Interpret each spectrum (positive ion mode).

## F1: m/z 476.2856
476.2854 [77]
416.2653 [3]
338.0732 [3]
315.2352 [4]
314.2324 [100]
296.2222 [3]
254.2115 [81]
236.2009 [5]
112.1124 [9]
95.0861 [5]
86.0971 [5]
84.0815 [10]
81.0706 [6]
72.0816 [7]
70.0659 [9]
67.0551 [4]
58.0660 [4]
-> Tentative composition C23H42NO9+. (p = 0.51). Collision energy 27.5.
Peak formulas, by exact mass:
  476.2854 C23H42NO9+ (precursor)
  314.2324 C17H32NO4+
  254.2115 C15H28NO2+
  236.2009 C15H26NO+
  112.1124 C7H14N+
  95.0861 C7H11+
  86.0971 C5H12N+
  84.0815 C5H10N+
  81.0706 C6H9+
  72.0816 C4H10N+
  70.0659 C4H8N+
  58.0660 C3H8N+

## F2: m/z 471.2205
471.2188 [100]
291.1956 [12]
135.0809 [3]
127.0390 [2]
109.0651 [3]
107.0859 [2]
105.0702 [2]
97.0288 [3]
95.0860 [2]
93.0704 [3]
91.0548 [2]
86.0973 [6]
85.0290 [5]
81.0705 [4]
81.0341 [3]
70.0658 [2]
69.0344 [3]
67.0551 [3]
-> Low-mass fragments fit 135.0809 C9H11O+, 127.0390 C6H7O3+, 109.0651 C7H9O+, 107.0859 C8H11+, 105.0702 C8H9+, 97.0288 C5H5O2+, 95.0860 C7H11+, 93.0704 C7H9+, 91.0548 C7H7+, 85.0290 C4H5O2+, 81.0705 C6H9+, 81.0341 C5H5O+. Possible markers: 91.0548 (benzyl or tropylium). No confident formula. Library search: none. Collision energy 27.5.

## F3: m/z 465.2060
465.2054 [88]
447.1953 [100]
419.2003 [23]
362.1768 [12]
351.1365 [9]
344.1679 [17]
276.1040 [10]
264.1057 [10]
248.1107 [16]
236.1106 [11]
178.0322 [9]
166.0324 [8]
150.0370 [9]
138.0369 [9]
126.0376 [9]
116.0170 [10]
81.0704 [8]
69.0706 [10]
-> Tentative composition C23H33N2O6S+. (p = 0.79). Collision energy 27.5.
Peak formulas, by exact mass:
  465.2054 C23H33N2O6S+ (precursor)
  447.1953 C23H31N2O5S+ loss of H2O
  419.2003 C22H31N2O4S+ loss of CH2O2
  351.1365 C17H23N2O4S+
  344.1679 C20H26NO2S+
  264.1057 C14H18NO2S+
  248.1107 C14H18NOS+
  236.1106 C13H18NOS+
  178.0322 C9H8NOS+
  166.0324 C8H8NOS+
  150.0370 C8H8NS+
  138.0369 C7H8NS+
  126.0376 C6H8NS+
  116.0170 C4H6NOS+
  81.0704 C6H9+
  69.0706 C5H9+

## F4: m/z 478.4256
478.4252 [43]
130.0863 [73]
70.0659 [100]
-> Tentative composition C30H56NO3+. (p = 0.87). Collision energy 27.5.
Peak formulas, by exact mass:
  478.4252 C30H56NO3+ (precursor)
  130.0863 C6H12NO2+
  70.0659 C4H8N+

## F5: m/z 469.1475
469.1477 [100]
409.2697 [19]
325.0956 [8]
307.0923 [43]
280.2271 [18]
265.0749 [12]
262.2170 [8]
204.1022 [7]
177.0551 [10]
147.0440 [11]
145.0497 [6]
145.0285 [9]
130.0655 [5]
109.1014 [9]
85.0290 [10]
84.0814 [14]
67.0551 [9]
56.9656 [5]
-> Low-mass fragments fit 145.0497 C6H9O4+, 130.0655 C9H8N+, 109.1014 C8H13+, 85.0290 C4H5O2+, 84.0814 C5H10N+. Possible markers: 84.0814 (lysine or pipecolate immonium). No confident formula. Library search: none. Collision energy 27.5.

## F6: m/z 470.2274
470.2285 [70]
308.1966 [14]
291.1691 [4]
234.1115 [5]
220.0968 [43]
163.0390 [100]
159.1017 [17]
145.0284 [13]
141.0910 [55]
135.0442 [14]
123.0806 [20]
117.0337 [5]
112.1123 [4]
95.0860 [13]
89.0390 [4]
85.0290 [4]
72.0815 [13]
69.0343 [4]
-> Tentative composition C25H32N3O6+. The call may need more than this one scan. (p = 0.59). Collision energy 27.5.
Peak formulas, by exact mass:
  470.2285 C25H32N3O6+ (precursor)
  308.1966 C16H26N3O3+
  220.0968 C12H14NO3+
  163.0390 C9H7O3+
  159.1017 C8H15O3+
  145.0284 C9H5O2+
  141.0910 C8H13O2+
  135.0442 C8H7O2+
  123.0806 C8H11O+
  117.0337 C8H5O+
  95.0860 C7H11+
  89.0390 C7H5+
  72.0815 C4H10N+
  69.0343 C4H5O+
Possible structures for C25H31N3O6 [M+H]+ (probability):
  Di-caffeoyl-spermidine, O=C(C=Cc1ccc(O)c(O)c1)NCCCCNCCCNC(=O)C=Cc1ccc(O)c(O)c1, p=0.24
  NCCCCN(CCCNC(=O)C=Cc1ccc(O)c(O)c1)C(=O)C=Cc1ccc(O)c(O)c1, p=0.08
  something else, p=0.68

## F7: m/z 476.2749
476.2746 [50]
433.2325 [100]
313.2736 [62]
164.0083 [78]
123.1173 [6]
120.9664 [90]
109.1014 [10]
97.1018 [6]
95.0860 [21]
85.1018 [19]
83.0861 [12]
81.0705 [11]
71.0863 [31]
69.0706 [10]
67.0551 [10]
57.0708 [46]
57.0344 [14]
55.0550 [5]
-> Ion C21H44NNaO7P+, likely [M+Na]+ of C21H44NO7P; structure open. Likely class: Glycerophospholipids. (p = 0.98). Collision energy 27.5.
Peak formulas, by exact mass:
  476.2746 C21H44NNaO7P+ (precursor)
  433.2325 C19H39NaO7P+ loss of C2H5N
  313.2736 C19H37O3+
  164.0083 C2H8NNaO4P+
  123.1173 C9H15+
  109.1014 C8H13+
  97.1018 C7H13+
  95.0860 C7H11+
  85.1018 C6H13+
  83.0861 C6H11+
  81.0705 C6H9+
  71.0863 C5H11+
  69.0706 C5H9+
  67.0551 C5H7+
  57.0708 C4H9+
  57.0344 C3H5O+
  55.0550 C4H7+

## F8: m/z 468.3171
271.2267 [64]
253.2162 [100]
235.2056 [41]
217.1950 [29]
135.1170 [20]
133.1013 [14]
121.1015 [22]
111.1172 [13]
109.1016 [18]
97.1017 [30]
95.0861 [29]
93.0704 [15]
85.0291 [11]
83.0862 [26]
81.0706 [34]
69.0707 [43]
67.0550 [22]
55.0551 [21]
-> Low-mass fragments fit 135.1170 C10H15+, 133.1013 C10H13+, 121.1015 C9H13+, 111.1172 C8H15+, 109.1016 C8H13+, 97.1017 C7H13+, 95.0861 C7H11+, 93.0704 C7H9+. No confident formula. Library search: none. Collision energy 27.5.

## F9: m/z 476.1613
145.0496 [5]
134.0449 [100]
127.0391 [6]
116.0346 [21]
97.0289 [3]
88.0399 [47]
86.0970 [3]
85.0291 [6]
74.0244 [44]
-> Low-mass fragments fit 127.0391 C6H7O3+, 116.0346 C4H6NO3+, 88.0399 C3H6NO2+. No confident formula. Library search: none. Collision energy 27.5.

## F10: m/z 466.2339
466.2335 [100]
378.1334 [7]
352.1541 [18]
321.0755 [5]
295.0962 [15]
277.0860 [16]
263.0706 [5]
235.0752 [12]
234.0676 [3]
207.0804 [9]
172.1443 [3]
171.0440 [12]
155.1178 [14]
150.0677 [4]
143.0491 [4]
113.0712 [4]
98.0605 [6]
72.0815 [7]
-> Ion C26H32N3O5+, likely [M+H]+ of C26H31N3O5; structure open. (p = 0.81). Collision energy 27.5.
Peak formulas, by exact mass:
  466.2335 C26H32N3O5+ (precursor)
  378.1334 C22H20NO5+ loss of C4H12N2
  352.1541 C21H22NO4+
  321.0755 C19H13O5+
  295.0962 C18H15O4+
  277.0860 C18H13O3+
  263.0706 C17H11O3+
  235.0752 C16H11O2+
  234.0676 C16H10O2+•
  207.0804 C15H11O+
  172.1443 C8H18N3O+
  171.0440 C11H7O2+
  155.1178 C8H15N2O+
  150.0677 C9H10O2+•
  143.0491 C10H7O+
  113.0712 C5H9N2O+
  98.0605 C5H8NO+
  72.0815 C4H10N+

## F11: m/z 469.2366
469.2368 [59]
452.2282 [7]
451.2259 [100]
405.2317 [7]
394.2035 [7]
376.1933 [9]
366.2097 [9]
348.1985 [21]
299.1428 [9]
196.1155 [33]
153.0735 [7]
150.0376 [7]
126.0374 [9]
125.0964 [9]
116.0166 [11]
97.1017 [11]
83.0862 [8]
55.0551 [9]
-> Tentative composition C23H37N2O6S+. (p = 0.57). Collision energy 27.5.
Peak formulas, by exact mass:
  469.2368 C23H37N2O6S+ (precursor)
  451.2259 C23H35N2O5S+ loss of H2O
  376.1933 C21H30NO3S+ loss of C2H7NO3
  366.2097 C20H32NO3S+
  348.1985 C20H30NO2S+
  299.1428 C14H23N2O3S+
  196.1155 C11H18NS+
  153.0735 C9H13S+
  150.0376 C8H8NS+
  126.0374 C6H8NS+
  125.0964 C8H13O+
  116.0166 C4H6NOS+
  97.1017 C7H13+
  83.0862 C6H11+
  55.0551 C4H7+

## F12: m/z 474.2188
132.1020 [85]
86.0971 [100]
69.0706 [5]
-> Low-mass fragments fit 132.1020 C6H14NO2+, 86.0971 C5H12N+. Possible markers: 86.0971 (leucine or isoleucine immonium). Formula candidates: C18H36NO13+ (79% of fragment height). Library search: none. Collision energy 27.5.

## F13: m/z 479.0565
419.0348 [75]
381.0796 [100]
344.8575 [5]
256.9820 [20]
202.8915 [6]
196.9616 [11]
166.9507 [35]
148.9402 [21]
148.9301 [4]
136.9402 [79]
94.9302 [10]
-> Reads as inorganic or metal-containing ion. (p = 0.80). Collision energy 27.5.

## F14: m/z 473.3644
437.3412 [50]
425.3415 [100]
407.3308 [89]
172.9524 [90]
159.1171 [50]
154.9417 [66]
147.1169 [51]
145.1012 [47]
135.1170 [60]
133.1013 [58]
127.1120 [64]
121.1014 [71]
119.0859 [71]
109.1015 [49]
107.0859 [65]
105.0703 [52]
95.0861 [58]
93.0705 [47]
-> Low-mass fragments fit 159.1171 C12H15+, 147.1169 C11H15+, 145.1012 C11H13+, 135.1170 C10H15+, 133.1013 C10H13+, 127.1120 C8H15O+, 121.1014 C9H13+, 119.0859 C9H11+, 109.1015 C8H13+, 107.0859 C8H11+, 105.0703 C8H9+, 95.0861 C7H11+, 93.0705 C7H9+. No confident formula. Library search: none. Collision energy 27.5.

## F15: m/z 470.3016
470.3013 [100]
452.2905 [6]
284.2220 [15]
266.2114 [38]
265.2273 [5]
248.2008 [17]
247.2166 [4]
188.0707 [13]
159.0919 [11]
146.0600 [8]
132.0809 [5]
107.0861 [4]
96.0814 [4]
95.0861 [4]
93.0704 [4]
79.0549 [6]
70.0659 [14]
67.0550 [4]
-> Ion C27H40N3O4+, likely [M+H]+ of C27H39N3O4; structure open. Likely class: Carboxylic acids and derivatives. (p = 0.73). Collision energy 27.5.
Peak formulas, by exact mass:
  470.3013 C27H40N3O4+ (precursor)
  452.2905 C27H38N3O3+ loss of H2O
  284.2220 C16H30NO3+
  266.2114 C16H28NO2+
  265.2273 C16H29N2O+
  248.2008 C16H26NO+
  247.2166 C16H27N2+
  188.0707 C11H10NO2+
  159.0919 C10H11N2+
  146.0600 C9H8NO+
  132.0809 C9H10N+
  107.0861 C8H11+
  96.0814 C6H10N+
  95.0861 C7H11+
  93.0704 C7H9+
  79.0549 C6H7+
  70.0659 C4H8N+
  67.0550 C5H7+

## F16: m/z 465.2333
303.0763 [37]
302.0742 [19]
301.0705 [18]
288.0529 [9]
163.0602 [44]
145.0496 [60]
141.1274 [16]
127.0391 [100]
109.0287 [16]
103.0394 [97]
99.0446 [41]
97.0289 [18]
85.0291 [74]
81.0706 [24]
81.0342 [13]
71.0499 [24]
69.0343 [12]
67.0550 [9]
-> Ion C21H37O11+, likely [M+H]+ of C21H36O11; structure open. (p = 0.80). Collision energy 27.5.
Peak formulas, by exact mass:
  163.0602 C6H11O5+
  145.0496 C6H9O4+
  141.1274 C9H17O+
  127.0391 C6H7O3+
  109.0287 C6H5O2+
  103.0394 C4H7O3+
  99.0446 C5H7O2+
  97.0289 C5H5O2+
  85.0291 C4H5O2+
  81.0706 C6H9+
  81.0342 C5H5O+
  71.0499 C4H7O+
  69.0343 C4H5O+
  67.0550 C5H7+

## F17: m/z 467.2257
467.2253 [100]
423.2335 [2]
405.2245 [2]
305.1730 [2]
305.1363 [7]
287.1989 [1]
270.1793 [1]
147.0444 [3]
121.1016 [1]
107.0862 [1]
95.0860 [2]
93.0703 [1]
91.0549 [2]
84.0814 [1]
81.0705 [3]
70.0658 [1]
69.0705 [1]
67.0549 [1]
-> Losses from the precursor: C6H10O5 to 305.1730. Low-mass fragments fit 121.1016 C9H13+, 107.0862 C8H11+, 95.0860 C7H11+, 93.0703 C7H9+, 91.0549 C7H7+, 84.0814 C5H10N+, 81.0705 C6H9+, 69.0705 C5H9+. Possible markers: 91.0549 (benzyl or tropylium), 84.0814 (lysine or pipecolate immonium). No confident formula. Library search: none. Collision energy 27.5.

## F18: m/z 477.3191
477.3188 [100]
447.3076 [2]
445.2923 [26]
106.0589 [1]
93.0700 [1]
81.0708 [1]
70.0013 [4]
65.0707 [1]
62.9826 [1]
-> Tentative composition C26H46NaO6+. (p = 0.83). Collision energy 27.5.
Peak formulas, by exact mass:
  477.3188 C26H46NaO6+ (precursor)
  447.3076 C25H44NaO5+ loss of CH2O
  445.2923 C25H42NaO5+ loss of CH4O
  93.0700 C7H9+
  81.0708 C6H9+

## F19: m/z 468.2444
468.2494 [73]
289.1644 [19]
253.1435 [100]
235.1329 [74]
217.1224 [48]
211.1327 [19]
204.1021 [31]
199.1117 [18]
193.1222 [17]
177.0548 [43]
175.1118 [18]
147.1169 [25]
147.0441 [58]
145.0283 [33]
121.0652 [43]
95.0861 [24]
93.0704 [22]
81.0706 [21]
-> Low-mass fragments fit 147.1169 C11H15+, 121.0652 C8H9O+, 95.0861 C7H11+, 93.0704 C7H9+. No confident formula. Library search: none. Collision energy 27.5.

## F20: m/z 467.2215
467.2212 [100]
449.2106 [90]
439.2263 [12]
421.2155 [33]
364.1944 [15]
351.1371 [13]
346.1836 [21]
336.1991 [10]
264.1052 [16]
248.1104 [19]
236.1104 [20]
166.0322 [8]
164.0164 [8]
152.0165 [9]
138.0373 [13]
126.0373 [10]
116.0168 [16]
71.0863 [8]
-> Tentative composition C23H35N2O6S+. (p = 0.86). Collision energy 27.5.
Peak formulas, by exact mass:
  467.2212 C23H35N2O6S+ (precursor)
  449.2106 C23H33N2O5S+ loss of H2O
  439.2263 C22H35N2O5S+ loss of CO
  421.2155 C22H33N2O4S+ loss of CH2O2
  364.1944 C20H30NO3S+
  351.1371 C17H23N2O4S+
  346.1836 C20H28NO2S+
  336.1991 C19H30NO2S+
  264.1052 C14H18NO2S+
  248.1104 C14H18NOS+
  236.1104 C13H18NOS+
  166.0322 C8H8NOS+
  164.0164 C8H6NOS+
  152.0165 C7H6NOS+
  138.0373 C7H8NS+
  126.0373 C6H8NS+
  116.0168 C4H6NOS+
  71.0863 C5H11+

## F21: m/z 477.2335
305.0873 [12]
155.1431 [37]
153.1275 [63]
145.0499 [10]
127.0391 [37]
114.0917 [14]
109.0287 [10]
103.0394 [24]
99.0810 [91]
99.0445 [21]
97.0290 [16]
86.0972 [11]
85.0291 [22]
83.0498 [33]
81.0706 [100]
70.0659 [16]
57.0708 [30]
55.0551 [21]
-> Losses from the precursor: C12H20O10 to 153.1275. Low-mass fragments fit 155.1431 C10H19O+, 153.1275 C10H17O+, 145.0499 C6H9O4+, 127.0391 C6H7O3+, 114.0917 C6H12NO+, 109.0287 C6H5O2+, 103.0394 C4H7O3+, 99.0810 C6H11O+, 99.0445 C5H7O2+, 97.0290 C5H5O2+. No confident formula. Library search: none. Collision energy 27.5.

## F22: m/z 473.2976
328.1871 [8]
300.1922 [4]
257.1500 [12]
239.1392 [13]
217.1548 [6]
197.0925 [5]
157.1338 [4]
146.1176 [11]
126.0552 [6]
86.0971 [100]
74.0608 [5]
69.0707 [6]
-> Ion C22H41N4O7+, likely [M+H]+ of C22H40N4O7; structure open. (p = 0.87). Collision energy 27.5.
Peak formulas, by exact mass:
  328.1871 C15H26N3O5+
  300.1922 C14H26N3O4+
  257.1500 C12H21N2O4+
  239.1392 C12H19N2O3+
  217.1548 C10H21N2O3+
  197.0925 C9H13N2O3+
  157.1338 C8H17N2O+
  146.1176 C7H16NO2+
  126.0552 C6H8NO2+
  86.0971 C5H12N+
  74.0608 C3H8NO+
  69.0707 C5H9+

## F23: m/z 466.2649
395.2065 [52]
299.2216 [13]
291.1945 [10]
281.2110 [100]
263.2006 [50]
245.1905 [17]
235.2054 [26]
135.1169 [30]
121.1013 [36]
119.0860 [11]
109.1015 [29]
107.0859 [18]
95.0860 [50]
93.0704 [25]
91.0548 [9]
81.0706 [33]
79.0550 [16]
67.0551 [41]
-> Tentative composition C21H40NO10+. (p = 0.59). Collision energy 27.5.
Peak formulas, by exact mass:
  395.2065 C21H31O7+ loss of H9NO3
  299.2216 C17H31O4+
  281.2110 C17H29O3+
  245.1905 C17H25O+
  235.2054 C16H27O+
  135.1169 C10H15+
  121.1013 C9H13+
  119.0860 C9H11+
  109.1015 C8H13+
  107.0859 C8H11+
  95.0860 C7H11+
  93.0704 C7H9+
  91.0548 C7H7+
  81.0706 C6H9+
  79.0550 C6H7+
  67.0551 C5H7+

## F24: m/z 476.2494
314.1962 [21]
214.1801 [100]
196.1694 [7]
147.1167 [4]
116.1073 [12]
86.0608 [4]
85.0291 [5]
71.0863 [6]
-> Ion C22H38NO10+, likely [M+H]+ of C22H37NO10; structure open. (p = 0.76). Collision energy 27.5.
Peak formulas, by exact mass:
  314.1962 C16H28NO5+
  214.1801 C12H24NO2+
  196.1694 C12H22NO+
  116.1073 C6H14NO+
  85.0291 C4H5O2+
  71.0863 C5H11+

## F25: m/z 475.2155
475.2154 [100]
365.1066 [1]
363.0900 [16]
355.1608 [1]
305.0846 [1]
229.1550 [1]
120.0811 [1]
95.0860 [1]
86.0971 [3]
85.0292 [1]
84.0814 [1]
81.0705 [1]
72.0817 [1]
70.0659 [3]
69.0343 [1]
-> Low-mass fragments fit 120.0811 C8H10N+, 86.0971 C5H12N+. Possible markers: 86.0971 (leucine or isoleucine immonium). No confident formula. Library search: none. Collision energy 27.5.

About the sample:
Study organism: Pinellia ternata
Instrument: Q Exactive
Project: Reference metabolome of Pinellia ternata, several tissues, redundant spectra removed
